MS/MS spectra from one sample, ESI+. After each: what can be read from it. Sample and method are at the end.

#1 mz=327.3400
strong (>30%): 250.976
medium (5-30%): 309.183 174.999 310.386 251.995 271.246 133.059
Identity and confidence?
The ion is C20H43N2O+. A better scan would help confirm this. Much of the strong signal is not assigned to this ion. Retention time: 36.5 min.

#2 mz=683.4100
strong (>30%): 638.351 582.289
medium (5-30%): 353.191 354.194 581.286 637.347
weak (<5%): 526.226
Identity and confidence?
Mass differences fit C2H7N to 638.351. Tentative formulas, best first: C35H60N2O9P+, score 0.13. Retention time: 38.0 min.

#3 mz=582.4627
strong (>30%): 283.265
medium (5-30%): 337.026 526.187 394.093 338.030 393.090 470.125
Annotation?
Tentative formulas, best first: C30H64NO9+, score 0.32. Retention time: 32.8 min.

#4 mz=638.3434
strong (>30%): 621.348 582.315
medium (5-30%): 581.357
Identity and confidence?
Ion formula probably C33H54NO7P2+. This ion alone may not settle the call. Much of the strong signal is not assigned to this ion. Retention time: 36.9 min.

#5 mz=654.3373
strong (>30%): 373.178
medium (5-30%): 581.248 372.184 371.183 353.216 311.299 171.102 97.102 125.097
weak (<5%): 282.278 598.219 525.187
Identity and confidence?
Small ions: 125.097 C8H13O+, 97.102 C7H13+. Retention time: 32.1 min.

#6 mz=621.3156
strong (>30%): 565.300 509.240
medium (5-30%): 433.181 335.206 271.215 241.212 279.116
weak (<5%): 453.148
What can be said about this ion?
The ion is C33H51O7P2+. A better scan would help confirm this. Retention time: 40.6 min.

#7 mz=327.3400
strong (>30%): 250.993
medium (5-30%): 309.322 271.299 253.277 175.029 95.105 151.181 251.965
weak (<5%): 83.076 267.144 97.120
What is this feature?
The ion is C20H43N2O+. A better scan would help confirm this. Much of the strong signal is not assigned to this ion. Retention time: 37.6 min.

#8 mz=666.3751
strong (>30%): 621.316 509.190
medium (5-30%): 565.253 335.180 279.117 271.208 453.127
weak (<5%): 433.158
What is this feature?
Mass differences fit C2H7N to 621.316. Tentative formulas, best first: C35H58NO7P2+, score 0.42. Retention time: 37.6 min.

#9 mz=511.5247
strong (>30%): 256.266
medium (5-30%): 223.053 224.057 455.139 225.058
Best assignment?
Possibly a dimer of the ion at 256.266. Tentative formulas, best first: C32H67N2O2+, score 0.16. Retention time: 29.2 min.

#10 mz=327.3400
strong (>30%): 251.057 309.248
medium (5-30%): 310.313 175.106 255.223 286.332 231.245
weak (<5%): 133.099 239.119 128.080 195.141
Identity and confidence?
The ion is C20H43N2O+. A better scan would help confirm this. Much of the strong signal is not assigned to this ion. Retention time: 31.3 min.

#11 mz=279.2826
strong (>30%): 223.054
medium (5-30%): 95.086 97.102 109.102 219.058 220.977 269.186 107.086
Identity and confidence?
Small ions: 97.102 C7H13+. Retention time: 34.8 min.

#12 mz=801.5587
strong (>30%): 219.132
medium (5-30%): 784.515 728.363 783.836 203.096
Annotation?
Ion formula probably C48H73N4O6+. This ion alone may not settle the call. Retention time: 40.6 min.

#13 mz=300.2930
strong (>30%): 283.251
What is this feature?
Ion formula probably C18H38NO2+. Retention time: 38.0 min.

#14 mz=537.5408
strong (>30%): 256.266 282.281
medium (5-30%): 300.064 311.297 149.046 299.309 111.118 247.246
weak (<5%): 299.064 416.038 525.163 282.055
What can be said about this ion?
Tentative formulas, best first: C34H69N2O2+, score 0.60. The first would be C34H68N2O2 as [M+H]+. Under C34H69N2O2+: fragments: 311.297 C20H39O2+, 299.309 C18H39N2O+, 282.281 C18H36NO+, 256.266 C16H34NO+, 111.118 C8H15+. Retention time: 29.1 min.

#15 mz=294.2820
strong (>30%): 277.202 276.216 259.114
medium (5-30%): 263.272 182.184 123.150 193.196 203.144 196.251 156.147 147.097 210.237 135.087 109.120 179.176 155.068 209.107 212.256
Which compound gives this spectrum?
Ion formula probably C19H36NO+. Much of the strong signal is not assigned to this ion. Retention time: 40.3 min.

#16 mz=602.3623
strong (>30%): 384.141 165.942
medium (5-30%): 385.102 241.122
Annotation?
The ion is C34H49N3NaO5+. A better scan would help confirm this. Retention time: 34.6 min.

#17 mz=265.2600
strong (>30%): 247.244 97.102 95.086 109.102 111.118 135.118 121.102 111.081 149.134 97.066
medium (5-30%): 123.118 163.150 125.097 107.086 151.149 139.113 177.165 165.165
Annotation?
Unknown. Retention time: 40.6 min.

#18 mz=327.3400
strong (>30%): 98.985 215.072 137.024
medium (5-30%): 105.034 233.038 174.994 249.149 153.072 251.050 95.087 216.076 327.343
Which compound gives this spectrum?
Small ions: 95.087 C7H11+. Retention time: 38.6 min.

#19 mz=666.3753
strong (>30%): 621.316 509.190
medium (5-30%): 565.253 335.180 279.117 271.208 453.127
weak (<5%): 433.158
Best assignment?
Mass differences fit C2H7N to 621.316. Tentative formulas, best first: C35H58NO7P2+, score 0.22. Retention time: 38.7 min.

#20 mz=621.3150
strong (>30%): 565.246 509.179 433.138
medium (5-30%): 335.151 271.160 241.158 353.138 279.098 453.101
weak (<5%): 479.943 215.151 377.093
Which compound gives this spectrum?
The ion is C33H51O7P2+. A better scan would help confirm this. Retention time: 31.0 min.

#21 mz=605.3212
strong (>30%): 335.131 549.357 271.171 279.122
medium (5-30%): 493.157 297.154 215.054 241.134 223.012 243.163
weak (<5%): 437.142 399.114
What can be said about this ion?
The ion is C33H51O6P2+. A better scan would help confirm this. Retention time: 32.6 min.

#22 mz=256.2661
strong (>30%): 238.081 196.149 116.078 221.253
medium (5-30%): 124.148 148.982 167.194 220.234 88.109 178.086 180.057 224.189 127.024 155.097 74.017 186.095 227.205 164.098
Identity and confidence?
Ion formula probably C16H34NO+. A better scan would help confirm this. Retention time: 41.8 min.

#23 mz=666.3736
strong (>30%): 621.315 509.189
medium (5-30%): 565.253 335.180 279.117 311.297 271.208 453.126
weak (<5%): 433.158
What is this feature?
Mass differences fit C2H7N to 621.315. Tentative formulas, best first: C29H57NNaO14+, score 0.30. Retention time: 33.5 min.

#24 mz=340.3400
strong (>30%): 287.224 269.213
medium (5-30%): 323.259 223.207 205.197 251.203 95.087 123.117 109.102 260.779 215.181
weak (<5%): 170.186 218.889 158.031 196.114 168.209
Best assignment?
Small ions: 109.102 C8H13+, 95.087 C7H11+. Retention time: 32.6 min.

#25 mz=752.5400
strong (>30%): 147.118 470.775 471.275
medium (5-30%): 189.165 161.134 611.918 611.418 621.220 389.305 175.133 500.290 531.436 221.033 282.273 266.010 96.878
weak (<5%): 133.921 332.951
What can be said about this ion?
Small ions: 161.134 C12H17+, 147.118 C11H15+. Retention time: 31.7 min.

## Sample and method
Organism or sample type: Mus musculus
MS platform: LTQ Orbitrap Velos
Preparation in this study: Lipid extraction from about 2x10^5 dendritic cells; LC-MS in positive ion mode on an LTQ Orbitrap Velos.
Time: 24 h
Treatment: mock inoculum
Method: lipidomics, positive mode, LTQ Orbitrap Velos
Material: dendritic cells
Dataset: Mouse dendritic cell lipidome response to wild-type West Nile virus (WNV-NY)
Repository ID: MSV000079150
